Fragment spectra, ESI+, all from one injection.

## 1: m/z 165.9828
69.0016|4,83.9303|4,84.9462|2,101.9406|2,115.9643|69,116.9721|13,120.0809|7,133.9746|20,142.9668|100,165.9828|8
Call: Reads as inorganic or metal-containing ion. Eluted at 14.1 min.

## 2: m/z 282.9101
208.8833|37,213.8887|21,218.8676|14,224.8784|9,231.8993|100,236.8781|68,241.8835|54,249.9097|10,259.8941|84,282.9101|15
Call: Reads as inorganic or metal-containing ion. Eluted at 14.2 min.

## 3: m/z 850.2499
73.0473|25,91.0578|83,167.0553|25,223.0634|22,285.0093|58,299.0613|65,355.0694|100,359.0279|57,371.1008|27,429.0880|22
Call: Reads as siloxane background ion. Eluted at 13.7 min.

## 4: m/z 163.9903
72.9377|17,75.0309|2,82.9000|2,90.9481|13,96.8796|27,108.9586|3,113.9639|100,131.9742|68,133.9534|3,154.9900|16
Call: Reads as inorganic or metal-containing ion. Eluted at 13.7 min.

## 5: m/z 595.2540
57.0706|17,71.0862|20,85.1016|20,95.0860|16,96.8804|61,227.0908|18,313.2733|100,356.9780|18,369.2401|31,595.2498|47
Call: Ion formula C25H48KO11S+; adduct and structure open. This ion alone may not settle the call. Eluted at 14.1 min.

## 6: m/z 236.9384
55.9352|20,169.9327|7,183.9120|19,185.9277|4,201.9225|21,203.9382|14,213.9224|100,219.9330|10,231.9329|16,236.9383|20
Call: Reads as inorganic or metal-containing ion. Eluted at 14.2 min.

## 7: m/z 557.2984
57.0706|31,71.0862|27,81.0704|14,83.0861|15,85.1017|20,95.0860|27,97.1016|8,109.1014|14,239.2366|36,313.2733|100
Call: Ion formula C25H49O11S+; adduct and structure open. Likely class: Glycerolipids. Eluted at 14.1 min.
Annotated peaks: 57.0706 = C4H9+; 71.0862 = C5H11+; 81.0704 = C6H9+; 83.0861 = C6H11+; 85.1017 = C6H13+; 95.0860 = C7H11+; 97.1016 = C7H13+; 109.1014 = C8H13+; 239.2366 = C16H31O+

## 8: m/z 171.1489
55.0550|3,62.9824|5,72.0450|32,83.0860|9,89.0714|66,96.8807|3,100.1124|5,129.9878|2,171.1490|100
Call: Likely formula C9H18N2O ([M+H]+, ion C9H19N2O+). Eluted at 13.9 min.
Annotated peaks: 72.0450 = C3H6NO+ (C6H13N lost); 83.0860 = C6H11+ (C3H8N2O lost); 89.0714 = C3H9N2O+ (C6H10 lost); 100.1124 = C6H14N+ (C3H5NO lost); 171.1490 = precursor
Structure candidates for C9H18N2O [M+H]+, most likely first: 3-Cyclohexyl-1,1-dimethylurea, CN(C)C(=O)NC1CCCCC1 0.28; none of these 0.72

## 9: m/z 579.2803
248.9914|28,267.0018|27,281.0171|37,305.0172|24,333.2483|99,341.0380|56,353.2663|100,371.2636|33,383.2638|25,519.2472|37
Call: Ion formula C25H48NaO11S+; adduct and structure open. This ion alone may not settle the call. Eluted at 14.1 min.

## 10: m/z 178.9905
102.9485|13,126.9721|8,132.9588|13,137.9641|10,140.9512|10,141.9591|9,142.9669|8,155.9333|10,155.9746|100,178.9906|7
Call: Reads as inorganic or metal-containing ion. Eluted at 14.3 min.

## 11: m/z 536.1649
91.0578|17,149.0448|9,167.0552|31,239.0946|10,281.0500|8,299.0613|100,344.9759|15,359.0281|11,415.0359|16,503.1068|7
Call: Reads as siloxane background ion. Eluted at 13.8 min.

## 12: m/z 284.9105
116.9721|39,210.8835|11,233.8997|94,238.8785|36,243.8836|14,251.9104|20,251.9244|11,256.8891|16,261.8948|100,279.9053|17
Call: Reads as inorganic or metal-containing ion. Eluted at 14.2 min.

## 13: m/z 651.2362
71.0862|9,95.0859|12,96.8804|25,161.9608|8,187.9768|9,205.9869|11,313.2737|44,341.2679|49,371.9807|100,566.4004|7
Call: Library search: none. No confident formula. Fragments with one fitting formula: 95.0859 C7H11+, 71.0862 C5H11+. Eluted at 14.3 min.

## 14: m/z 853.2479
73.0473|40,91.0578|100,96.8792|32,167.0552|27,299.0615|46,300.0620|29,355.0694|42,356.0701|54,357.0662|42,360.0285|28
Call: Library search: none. No confident formula. Eluted at 13.7 min.

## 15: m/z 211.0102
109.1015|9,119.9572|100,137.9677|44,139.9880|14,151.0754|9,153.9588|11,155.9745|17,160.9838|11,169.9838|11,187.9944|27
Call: Reads as inorganic or metal-containing ion. This scan alone may not settle the call. Eluted at 14.2 min.

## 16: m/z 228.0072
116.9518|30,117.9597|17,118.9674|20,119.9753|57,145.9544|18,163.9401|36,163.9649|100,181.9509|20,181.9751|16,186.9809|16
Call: Reads as inorganic or metal-containing ion. Eluted at 14.1 min.

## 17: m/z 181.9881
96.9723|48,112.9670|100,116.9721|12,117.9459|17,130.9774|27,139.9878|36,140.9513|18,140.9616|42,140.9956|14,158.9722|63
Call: Reads as inorganic or metal-containing ion. Eluted at 14.1 min.

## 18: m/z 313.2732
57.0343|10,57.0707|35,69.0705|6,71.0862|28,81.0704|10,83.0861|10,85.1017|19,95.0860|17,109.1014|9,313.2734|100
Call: Probably MG 16:0, C19H38O4, as [M+H-H2O]+. Eluted at 14.3 min.
Annotated peaks: 57.0343 = C3H5O+; 57.0707 = C4H9+; 69.0705 = C5H9+; 71.0862 = C5H11+; 81.0704 = C6H9+; 83.0861 = C6H11+; 85.1017 = C6H13+; 95.0860 = C7H11+; 109.1014 = C8H13+; 313.2734 = precursor

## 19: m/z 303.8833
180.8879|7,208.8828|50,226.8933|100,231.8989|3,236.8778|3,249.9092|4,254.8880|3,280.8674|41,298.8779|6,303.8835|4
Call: Reads as inorganic or metal-containing ion. Eluted at 14.3 min.

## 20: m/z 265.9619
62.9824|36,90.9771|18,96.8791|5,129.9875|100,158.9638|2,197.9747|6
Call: Reads as inorganic or metal-containing ion. Eluted at 14.0 min.

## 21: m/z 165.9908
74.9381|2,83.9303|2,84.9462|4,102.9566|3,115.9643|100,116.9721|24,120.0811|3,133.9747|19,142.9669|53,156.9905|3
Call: Reads as inorganic or metal-containing ion. Eluted at 14.1 min.

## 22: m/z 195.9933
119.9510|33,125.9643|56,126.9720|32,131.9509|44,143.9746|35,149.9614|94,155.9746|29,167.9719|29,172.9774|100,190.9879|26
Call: Reads as inorganic or metal-containing ion. Eluted at 14.3 min.

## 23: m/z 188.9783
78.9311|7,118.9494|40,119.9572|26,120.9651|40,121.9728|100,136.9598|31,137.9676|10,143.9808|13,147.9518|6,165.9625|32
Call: Reads as inorganic or metal-containing ion. Eluted at 14.1 min.

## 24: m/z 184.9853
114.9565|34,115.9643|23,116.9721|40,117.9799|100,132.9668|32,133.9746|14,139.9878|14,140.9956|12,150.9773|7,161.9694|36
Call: Reads as inorganic or metal-containing ion. Eluted at 13.7 min.

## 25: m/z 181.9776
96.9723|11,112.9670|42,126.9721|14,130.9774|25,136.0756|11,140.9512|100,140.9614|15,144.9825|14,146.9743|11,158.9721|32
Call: Reads as inorganic or metal-containing ion. Eluted at 14.3 min.

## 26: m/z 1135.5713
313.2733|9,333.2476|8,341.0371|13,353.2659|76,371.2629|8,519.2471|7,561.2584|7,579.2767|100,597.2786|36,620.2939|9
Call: Ion formula C50H96NaO22S2+; adduct and structure open. This ion alone may not settle the call. Much of the strong signal is not assigned to this ion. Eluted at 14.1 min.

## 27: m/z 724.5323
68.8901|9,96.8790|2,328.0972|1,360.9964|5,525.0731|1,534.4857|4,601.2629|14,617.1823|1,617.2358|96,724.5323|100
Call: Ion formula C39H75NNaO9+; adduct and structure open. This ion alone may not settle the call. Much of the strong signal is not assigned to this ion. Eluted at 14.0 min.

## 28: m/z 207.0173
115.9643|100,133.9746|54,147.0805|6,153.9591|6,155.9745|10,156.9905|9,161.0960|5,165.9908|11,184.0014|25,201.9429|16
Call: Reads as inorganic or metal-containing ion. This scan alone may not settle the call. Eluted at 14.3 min.

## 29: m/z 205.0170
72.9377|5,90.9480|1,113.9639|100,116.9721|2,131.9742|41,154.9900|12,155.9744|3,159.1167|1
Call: Reads as inorganic or metal-containing ion. Eluted at 14.1 min.

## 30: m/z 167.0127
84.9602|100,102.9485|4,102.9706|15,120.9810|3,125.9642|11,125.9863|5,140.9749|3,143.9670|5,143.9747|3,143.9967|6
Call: Reads as inorganic or metal-containing ion. Eluted at 14.2 min.

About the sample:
Source given for the study: environmental samples
Instrument: QExactive+
Study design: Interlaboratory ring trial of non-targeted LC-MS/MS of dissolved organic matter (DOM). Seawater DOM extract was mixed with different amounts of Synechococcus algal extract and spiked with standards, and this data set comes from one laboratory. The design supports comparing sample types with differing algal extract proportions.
Sample metadata: material: seawater DOM extract (SPE PPL) mixed with algal extract; treatment: DOM plus low algal extract (5 ug)
Data set: DOM LCMS Interlab Ring Trial - Lab 9
